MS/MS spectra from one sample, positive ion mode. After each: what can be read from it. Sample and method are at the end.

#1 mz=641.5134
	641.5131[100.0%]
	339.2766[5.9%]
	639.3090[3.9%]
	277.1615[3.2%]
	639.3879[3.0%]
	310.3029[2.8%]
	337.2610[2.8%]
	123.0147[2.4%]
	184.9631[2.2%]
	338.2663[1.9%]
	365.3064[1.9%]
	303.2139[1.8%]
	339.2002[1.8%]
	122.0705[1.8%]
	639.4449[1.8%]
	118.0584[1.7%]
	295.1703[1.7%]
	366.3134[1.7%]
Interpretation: Tentative composition C39H70NaO5+. A better scan would help confirm this. Elutes at 8.9 min.

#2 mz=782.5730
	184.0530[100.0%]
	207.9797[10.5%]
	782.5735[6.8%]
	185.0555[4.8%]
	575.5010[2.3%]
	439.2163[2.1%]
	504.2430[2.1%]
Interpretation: Tentatively the lipid PC 36:4 (C44H80NO8P, [M+H]+). This ion alone may not settle the call. Elutes at 9.3 min.

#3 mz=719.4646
	621.4854[100.0%] C39H66NaO4+ loss of H3PO4
	599.5035[69.6%] C37H68NaO4+
	622.4885[48.3%]
	719.4634[43.8%] C39H69NaO8P+ (precursor)
	600.5068[30.4%]
	120.9394[20.7%]
	575.5010[11.8%]
	364.2755[11.7%]
	601.5101[10.7%]
	623.4937[10.2%]
	263.2236[8.6%]
	717.4464[8.5%]
	456.3257[7.7%]
	457.2271[6.5%]
	439.2178[6.0%]
	95.0551[5.6%]
	81.0386[4.7%]
	194.0822[4.4%]
	365.2803[4.3%]
	337.2665[4.1%]
	158.0582[4.1%]
	123.0899[4.0%]
Interpretation: Tentatively the lipid PA 36:4 (C39H69O8P, [M+Na]+). Elutes at 9.2 min.

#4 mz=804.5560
	804.5541[100.0%] C44H80NNaO8P+ (precursor)
	146.9582[93.1%]
	621.4861[75.8%]
	745.4808[70.2%] C41H71NaO8P+ loss of C3H9N
	622.4899[40.1%]
	599.5068[28.6%]
	746.4854[27.2%]
	763.4256[19.8%]
	600.5031[15.6%]
	747.4828[11.2%]
	717.4446[9.8%] C39H67NaO8P+ loss of C5H13N
	623.4958[9.5%]
	801.5858[7.5%]
	718.4481[7.4%]
	86.0660[7.1%]
	465.2345[6.8%]
	164.9701[6.2%]
	625.5209[5.7%] C41H69O4+
	764.4320[5.5%]
	765.4485[5.5%]
	263.2321[5.1%]
	749.5151[4.8%] C43H74O8P+ loss of CH6NNa
Interpretation: Tentative composition C44H80NNaO8P+. A better scan would help confirm this. Elutes at 9.1 min.

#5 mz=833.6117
	833.6107[100.0%] C47H86NaO10+ (precursor)
	801.5859[12.1%] C46H82NaO9+ loss of CH4O
	802.5846[7.1%]
	243.0474[3.5%] C8H12NaO7+
	803.6003[3.4%] C46H84NaO9+ loss of CH2O
	773.5947[2.9%] C47H81O8+ loss of H5NaO2
	831.5685[2.7%]
	759.5782[2.6%]
	804.5915[2.1%]
	176.0443[1.8%] C8H9NaO3+•
	795.4850[1.7%]
	796.4958[1.5%]
	830.6531[1.4%]
	242.0338[1.4%]
	132.0762[1.2%]
	831.6442[1.2%]
	244.0515[1.2%]
	717.4360[1.2%]
	760.5732[1.1%]
	774.5782[1.1%]
	343.2086[1.1%] C16H32NaO6+
	350.9744[1.1%]
Interpretation: Tentative composition C47H86NaO10+. Elutes at 8.6 min.
Chance of each structure for C47H86O10 [M+Na]+: CCCCCCCCC=CCCCCCCCC(=O)OCC1OC(OC)C(OC(=O)CCCCCCCC=CCCCCCCCC)C(OCCO)C1OCCO 0.13; other 0.87

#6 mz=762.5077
	575.5014[100.0%]
	163.9863[89.6%]
	621.4850[59.8%] C39H66NaO4+
	184.0529[57.3%]
	762.5089[52.3%] C41H74NNaO8P+ (precursor)
	576.5058[43.9%]
	599.5032[33.9%]
	622.4872[29.1%]
	719.4664[27.7%]
	120.9398[27.6%]
	600.5053[13.6%]
	577.5091[13.1%]
	720.4655[12.6%]
	263.2206[10.1%] C14H31O4+
	439.2162[7.3%]
	350.2615[7.2%]
	185.0579[6.7%]
	337.2640[6.6%]
	760.6050[6.1%]
	601.5112[5.6%]
	313.2604[5.5%]
	239.2207[5.5%]
Interpretation: Probably PE 36:4, C41H74NO8P, as [M+Na]+. This ion alone may not settle the call. Elutes at 9.3 min.

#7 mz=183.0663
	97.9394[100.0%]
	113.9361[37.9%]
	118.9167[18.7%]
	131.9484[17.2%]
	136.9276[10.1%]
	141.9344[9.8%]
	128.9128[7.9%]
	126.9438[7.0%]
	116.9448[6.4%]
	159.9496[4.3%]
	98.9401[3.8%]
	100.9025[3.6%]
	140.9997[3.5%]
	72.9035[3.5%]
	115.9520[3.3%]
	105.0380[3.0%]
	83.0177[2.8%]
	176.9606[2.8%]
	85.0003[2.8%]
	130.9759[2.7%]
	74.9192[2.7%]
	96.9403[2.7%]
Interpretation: Reads as inorganic or metal-containing ion. Elutes at 9.7 min.

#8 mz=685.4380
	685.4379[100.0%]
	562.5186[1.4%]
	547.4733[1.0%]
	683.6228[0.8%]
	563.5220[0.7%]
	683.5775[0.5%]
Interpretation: Tentative composition C42H63NaO4P+. This ion alone may not settle the call. Elutes at 8.4 min.

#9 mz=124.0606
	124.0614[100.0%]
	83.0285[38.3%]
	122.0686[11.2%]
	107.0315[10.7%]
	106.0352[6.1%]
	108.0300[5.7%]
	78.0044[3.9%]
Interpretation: Tentative composition C3H10NO4+. A better scan would help confirm this. Elutes at 9.3 min.

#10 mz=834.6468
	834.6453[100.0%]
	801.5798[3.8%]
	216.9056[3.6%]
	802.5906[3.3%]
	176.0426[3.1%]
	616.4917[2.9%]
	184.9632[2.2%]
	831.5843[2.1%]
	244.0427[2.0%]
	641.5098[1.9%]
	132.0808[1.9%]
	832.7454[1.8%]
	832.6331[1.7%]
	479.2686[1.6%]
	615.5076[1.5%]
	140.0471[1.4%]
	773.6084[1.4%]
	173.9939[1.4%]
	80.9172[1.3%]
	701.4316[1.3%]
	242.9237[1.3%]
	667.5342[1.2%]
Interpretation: Tentative composition C47H89NNaO9+. This ion alone may not settle the call. Elutes at 8.8 min.

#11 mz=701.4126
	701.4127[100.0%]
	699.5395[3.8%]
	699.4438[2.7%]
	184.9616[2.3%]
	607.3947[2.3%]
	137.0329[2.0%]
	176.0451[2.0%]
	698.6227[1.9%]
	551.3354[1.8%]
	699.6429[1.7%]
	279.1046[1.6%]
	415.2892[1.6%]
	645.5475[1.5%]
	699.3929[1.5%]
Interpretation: Tentative composition C42H63KO4P+. This ion alone may not settle the call. Elutes at 8.5 min.

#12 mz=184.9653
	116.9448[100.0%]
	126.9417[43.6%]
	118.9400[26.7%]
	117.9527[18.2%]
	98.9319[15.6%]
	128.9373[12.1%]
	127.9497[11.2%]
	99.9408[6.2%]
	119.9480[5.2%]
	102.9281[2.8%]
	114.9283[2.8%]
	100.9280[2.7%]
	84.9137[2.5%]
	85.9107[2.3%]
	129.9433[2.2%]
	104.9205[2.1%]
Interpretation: Reads as inorganic or metal-containing ion. Elutes at 9.4 min.

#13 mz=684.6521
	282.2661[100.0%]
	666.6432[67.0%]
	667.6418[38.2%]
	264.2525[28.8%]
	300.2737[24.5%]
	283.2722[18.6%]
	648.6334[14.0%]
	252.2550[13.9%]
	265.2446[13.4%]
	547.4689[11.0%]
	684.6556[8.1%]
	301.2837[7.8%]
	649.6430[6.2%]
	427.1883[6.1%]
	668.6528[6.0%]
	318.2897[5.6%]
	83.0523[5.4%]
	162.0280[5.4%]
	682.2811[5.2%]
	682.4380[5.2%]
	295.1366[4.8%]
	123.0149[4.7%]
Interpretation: Tentative composition C42H86NO5+. A better scan would help confirm this. Some main peaks are unassigned, so the spectrum may be mixed. Elutes at 9.1 min.

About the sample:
Organism: Amanita constricta
Mass spectrometer: impact HD
Extract: methanol
Setting: wild collected, mushroom festival, rural
Material: mushroom fruiting body tissue
Dataset: Mount Pisgah Mushrooms 2019 Samples
